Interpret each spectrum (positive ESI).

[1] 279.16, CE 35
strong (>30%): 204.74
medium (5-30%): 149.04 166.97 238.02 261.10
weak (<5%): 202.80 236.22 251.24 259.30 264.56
Ion formula probably C16H23O4+. This spectrum alone may not be enough to confirm it. Retention 6.7 min.

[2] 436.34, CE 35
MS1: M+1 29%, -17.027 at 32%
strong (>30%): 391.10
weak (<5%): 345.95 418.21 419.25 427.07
Ion formula probably C26H46NO4+. This spectrum alone may not be enough to confirm it. Retention 6.9 min.

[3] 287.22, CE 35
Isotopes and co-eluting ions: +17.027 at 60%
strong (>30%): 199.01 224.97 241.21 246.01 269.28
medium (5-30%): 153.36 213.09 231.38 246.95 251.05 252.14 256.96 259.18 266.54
Ion formula probably C16H31O4+. This spectrum alone may not be enough to confirm it. Retention 8.0 min.

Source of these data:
Acquired on: LTQ-FT (Thermo Fisher Scientific)
Run details: blank injection
Study: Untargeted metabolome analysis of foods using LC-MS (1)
